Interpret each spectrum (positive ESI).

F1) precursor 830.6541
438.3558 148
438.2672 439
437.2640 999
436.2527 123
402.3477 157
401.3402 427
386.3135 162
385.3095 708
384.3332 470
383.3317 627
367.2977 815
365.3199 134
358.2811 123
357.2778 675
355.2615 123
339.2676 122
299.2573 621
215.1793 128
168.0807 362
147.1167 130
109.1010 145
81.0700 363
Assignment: Fragments with one fitting formula: 147.1167 C11H15+, 109.1010 C8H13+, 81.0700 C6H9+. Formula: undetermined. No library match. It comes off at 5.8 min.

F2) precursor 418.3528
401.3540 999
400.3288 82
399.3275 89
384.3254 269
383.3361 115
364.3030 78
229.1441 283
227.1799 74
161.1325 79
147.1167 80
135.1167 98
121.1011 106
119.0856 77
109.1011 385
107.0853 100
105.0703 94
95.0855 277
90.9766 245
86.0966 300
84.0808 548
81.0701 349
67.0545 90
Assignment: Fragments with one fitting formula: 161.1325 C12H17+, 147.1167 C11H15+, 135.1167 C10H15+, 121.1011 C9H13+, 119.0856 C9H11+, 109.1011 C8H13+, 107.0853 C8H11+, 105.0703 C8H9+, 95.0855 C7H11+, 86.0966 C5H12N+, 84.0808 C5H10N+, 81.0701 C6H9+, 67.0545 C5H7+. Often a marker: 86.0966 (leucine or isoleucine immonium), 84.0808 (lysine or pipecolate immonium); isomers are possible. Formula: undetermined. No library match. It comes off at 6.1 min.

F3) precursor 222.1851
222.1852 999 C14H24NO+ precursor
178.1225 118 C11H16NO+ loss of C3H8
163.0381 54
151.1116 78 C10H15O+ loss of C4H9N
149.0233 26
135.0437 25
133.1009 25 C10H13+ loss of C4H11NO
119.0491 105 C8H7O+
109.1011 14 C8H13+
107.0855 13 C8H11+
105.0697 15 C8H9+
98.0600 90 C5H8NO+
95.0854 25 C7H11+
95.0491 65 C6H7O+
93.0698 31 C7H9+
91.0541 33 C7H7+
81.0700 42 C6H9+
81.0335 43 C5H5O+
72.0811 49 C4H10N+
69.0702 49 C5H9+
67.0545 15 C5H7+
58.0655 119 C3H8N+
Assignment: Probably FA 10:2 amide of pyrrolidine, C14H23NO, as [M+H]+. It comes off at 5.9 min.

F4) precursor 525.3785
471.3501 153
470.3451 167
245.0475 569
165.0911 999 C10H13O2+
145.1020 67 C11H13+
137.1330 54 C10H17+
135.1172 54 C10H15+
133.1011 57 C10H13+
131.0855 59 C10H11+
121.1013 66 C9H13+
119.0856 89 C9H11+
109.1011 163 C8H13+
107.0855 60 C8H11+
105.0702 62 C8H9+
95.0856 246 C7H11+
93.0697 71 C7H9+
92.0528 76
81.0699 268 C6H9+
79.0544 66 C6H7+
75.0263 273
69.0703 77 C5H9+
67.0547 76 C5H7+
Assignment: Best ion formula, uncertain: C30H53O7+. Another ion of the same compound would help confirm this. It comes off at 5.9 min.

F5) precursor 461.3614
425.3400 44 C29H45O2+ loss of 2 H2O
389.3175 46
388.2313 54
191.1057 44 C12H15O2+
168.0805 112
165.0909 999 C10H13O2+
159.1169 43 C12H15+
149.0962 109 C10H13O+
132.0114 129
121.1012 45 C9H13+
119.0856 53 C9H11+
109.1013 137 C8H13+
107.0855 121 C8H11+
105.0701 49 C8H9+
95.0855 169 C7H11+
93.0701 72 C7H9+
91.0542 70 C7H7+
86.0602 51
81.0700 188 C6H9+
79.0544 49 C6H7+
69.0702 60 C5H9+
67.0547 64 C5H7+
Assignment: C29H49O4+; most likely C29H48O4 as [M+H]+. No structure assigned. Likely class: Prenol lipids. It comes off at 6.0 min.
Structure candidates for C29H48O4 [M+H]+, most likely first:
13'-carboxy-alpha-tocopherol, Cc1c(C)c2c(c(C)c1O)CCC(C)(CCCC(C)CCCC(C)CCCC(C)C(=O)O)O2, p=0.29
something else, p=0.71

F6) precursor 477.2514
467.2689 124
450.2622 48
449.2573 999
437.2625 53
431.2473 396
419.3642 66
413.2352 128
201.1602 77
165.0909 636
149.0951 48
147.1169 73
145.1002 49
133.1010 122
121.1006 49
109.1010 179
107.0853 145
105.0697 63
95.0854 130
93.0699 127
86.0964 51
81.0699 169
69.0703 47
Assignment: Precursor loses CO to 449.2573, CH2O2 to 431.2473, CH2O2 + H2O to 413.2352. Fragments with one fitting formula: 147.1169 C11H15+, 133.1010 C10H13+, 109.1010 C8H13+, 107.0853 C8H11+, 105.0697 C8H9+, 95.0854 C7H11+, 93.0699 C7H9+, 86.0964 C5H12N+, 81.0699 C6H9+. Formula: undetermined. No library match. It comes off at 5.7 min.

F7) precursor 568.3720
568.3716 999 C31H51N3NaO5+ precursor
508.3560 68
490.3432 41 C31H44N3O2+ loss of H7NaO3
467.3402 68 C30H45NO3+•
466.3404 409
448.3317 40
317.7149 35
291.1145 41
190.0948 50 C8H13N3NaO+
125.1364 35
121.1013 51 C9H13+
107.0854 30 C8H11+
95.0853 38 C7H11+
81.0702 69 C6H9+
72.0356 36
62.0415 31
60.0560 31
52.0448 31
Assignment: C31H51N3NaO5+; most likely C31H51N3O5 as [M+Na]+. No structure assigned. Another ion of the same compound would help confirm this. It comes off at 5.7 min.

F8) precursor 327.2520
310.3106 218
293.2110 659 C18H29O3+ loss of CH6O
135.1172 251 C10H15+
131.0492 79 C9H7O+
121.1011 369 C9H13+
109.1013 484 C8H13+
107.0856 338 C8H11+
98.9840 202
97.1014 83 C7H13+
95.0855 909 C7H11+
95.0158 99
93.0696 392 C7H9+
91.0541 97 C7H7+
83.0858 122 C6H11+
81.0700 999 C6H9+
79.0544 261 C6H7+
72.0810 116
71.0858 99 C5H11+
69.0703 117 C5H9+
67.0546 836 C5H7+
57.0704 117 C4H9+
55.0547 98 C4H7+
Assignment: C19H35O4+; most likely C19H34O4 as [M+H]+. No structure assigned. It comes off at 6.0 min.

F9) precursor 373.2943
337.2735 378 C21H37O3+ loss of 2 H2O
263.2363 815 C18H31O+
245.2261 914 C18H29+
175.1478 232 C13H19+
163.1480 217 C12H19+
161.1323 336 C12H17+
149.1324 238 C11H17+
147.1170 208 C11H15+
135.1167 292 C10H15+
133.1010 293 C10H13+
123.1167 380 C9H15+
121.1011 363 C9H13+
109.1012 648 C8H13+
107.0855 267 C8H11+
97.1011 237 C7H13+
95.0854 927 C7H11+
93.0699 219 C7H9+
83.0856 341 C6H11+
81.0699 999 C6H9+
69.0701 271 C5H9+
67.0545 562 C5H7+
57.0703 179 C4H9+
Assignment: A weak lead: MG 18:1;O, C21H40O5, [M+H]+. It comes off at 6.0 min.

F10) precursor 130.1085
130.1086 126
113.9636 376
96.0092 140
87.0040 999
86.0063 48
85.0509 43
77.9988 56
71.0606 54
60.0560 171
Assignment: C4H12N5+; most likely C4H11N5 as [M+H]+. No structure assigned. Much of the strong signal is not assigned to this ion. It comes off at 5.9 min.

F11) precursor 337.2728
337.2739 999 C21H37O3+ precursor
263.2366 196 C18H31O+ loss of C3H6O2
245.2264 115 C18H29+ loss of C3H8O3
161.1327 72 C12H17+
147.1170 68 C11H15+
133.1013 110 C10H13+
123.1169 190 C9H15+
121.1012 171 C9H13+
109.1011 375 C8H13+
107.0855 150 C8H11+
97.1012 164 C7H13+
95.0854 615 C7H11+
93.0699 157 C7H9+
83.0856 248 C6H11+
81.0699 640 C6H9+
79.0544 72 C6H7+
69.0702 267 C5H9+
67.0545 332 C5H7+
60.0448 259
57.0704 113 C4H9+
57.0339 126 C3H5O+
55.0548 143 C4H7+
Assignment: Probably MG 18:2, C21H38O4, as [M+H-H2O]+. It comes off at 6.1 min.

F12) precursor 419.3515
401.3412 253 C27H45O2+ loss of H2O
383.3311 999 C27H43O+ loss of 2 H2O
255.2099 73
253.1950 70
227.1800 78 C17H23+
213.1637 104 C16H21+
161.1324 104 C12H17+
159.1170 215 C12H15+
149.0958 64 C10H13O+
147.1170 112 C11H15+
145.1016 87 C11H13+
135.1160 69 C10H15+
121.1012 103 C9H13+
119.0854 103 C9H11+
109.1011 85 C8H13+
107.0856 179 C8H11+
95.0855 94 C7H11+
90.9768 186
81.0700 250 C6H9+
71.0859 98 C5H11+
69.0703 68 C5H9+
67.0545 80 C5H7+
Assignment: C27H47O3+; most likely C27H46O3 as [M+H]+. No structure assigned. A better scan would help confirm this. It comes off at 6.0 min.
Structure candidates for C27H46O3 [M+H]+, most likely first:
cholest-5-ene-3beta,7alpha,26-triol, CC(CO)CCCC(C)C1CCC2C3C(O)C=C4CC(O)CCC4(C)C3CCC12C, p=0.07
7alpha,25-dihydroxycholesterol, CC(CCCC(C)(C)O)C1CCC2C3C(O)C=C4CC(O)CCC4(C)C3CCC12C, p=0.05
20,22-dihydroxycholesterol, CC(C)CCC(O)C(C)(O)C1CCC2C3CC=C4CC(O)CCC4(C)C3CCC21C, p=0.04
24S,25-dihydroxycholesterol, CC(CCC(O)C(C)(C)O)C1CCC2C3CC=C4CC(O)CCC4(C)C3CCC12C, p=0.03
something else, p=0.81

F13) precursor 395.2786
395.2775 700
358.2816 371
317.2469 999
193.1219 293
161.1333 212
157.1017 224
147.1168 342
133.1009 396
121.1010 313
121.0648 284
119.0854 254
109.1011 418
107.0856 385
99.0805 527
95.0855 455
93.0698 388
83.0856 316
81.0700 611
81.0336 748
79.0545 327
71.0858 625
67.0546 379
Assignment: Formula candidates: C23H39O5+ (score 0.86, explains 95%). Under C23H39O5+: peaks explained: 317.2469 C21H33O2+, 193.1219 C12H17O2+, 161.1333 C12H17+, 157.1017 C12H13+, 147.1168 C11H15+, 133.1009 C10H13+, 121.1010 C9H13+, 121.0648 C8H9O+, 119.0854 C9H11+, 109.1011 C8H13+, 107.0856 C8H11+, 99.0805 C6H11O+, 95.0855 C7H11+, 93.0698 C7H9+, 83.0856 C6H11+, 81.0700 C6H9+, 81.0336 C5H5O+, 79.0545 C6H7+, 71.0858 C5H11+, 67.0546 C5H7+. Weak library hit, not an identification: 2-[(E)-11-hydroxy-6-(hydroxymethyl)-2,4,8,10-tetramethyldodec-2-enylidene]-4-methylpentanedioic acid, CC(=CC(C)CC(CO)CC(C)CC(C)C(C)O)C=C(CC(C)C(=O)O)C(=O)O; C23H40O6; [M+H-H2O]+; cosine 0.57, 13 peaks. It comes off at 5.7 min.

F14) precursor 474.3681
474.3688 999 C28H48N3O3+ precursor
456.3595 21 C28H46N3O2+ loss of H2O
433.3615 14
432.3579 85 C26H46N3O2+ loss of C2H2O
416.3348 36
415.3317 247 C26H43N2O2+ loss of C2H5NO
397.3207 28 C26H41N2O+ loss of C2H7NO2
357.2895 20 C23H37N2O+
154.0974 105 C7H12N3O+
136.0868 43 C7H10N3+
112.0868 48 C5H10N3+
97.0759 22 C5H9N2+
95.0854 21 C7H11+
95.0603 169 C5H7N2+
83.0604 14 C4H7N2+
81.0699 21 C6H9+
81.0448 40 C4H5N2+
69.0702 15 C5H9+
67.0545 21 C5H7+
Assignment: Best ion formula, uncertain: C28H48N3O3+. It comes off at 6.0 min.

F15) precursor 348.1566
348.1568 999 C20H23NNaO3+ precursor
331.2633 117
317.1937 42
316.1897 165
187.0967 199 C10H14NNaO+•
149.0963 104 C10H13O+
136.0469 20
135.0436 76 C8H7O2+
121.1008 17 C9H13+
112.0754 19 C6H10NO+
95.0854 19 C7H11+
90.9770 16
89.1160 16
86.0963 95 C5H12N+
82.9450 28
71.0857 16 C5H11+
67.0547 23 C5H7+
56.0736 14
Assignment: Tentatively O=C(C=CC=CCCC=Cc1ccc2c(c1)OCO2)N1CCCC1 (C20H23NO3, [M+Na]+). Likely class: Benzodioxoles. Another ion of the same compound would help confirm this. It comes off at 5.9 min.

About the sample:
Organism: Homo sapiens
Instrument: Q Exactive
Study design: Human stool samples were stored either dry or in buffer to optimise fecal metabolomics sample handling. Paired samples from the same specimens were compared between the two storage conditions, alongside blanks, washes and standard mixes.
This injection: method: C18 RP UHPLC positive, Q Exactive; treatment: stored dry (no buffer); material: stool
Dataset: Neurogerm Core buffer-stored samples.
Repository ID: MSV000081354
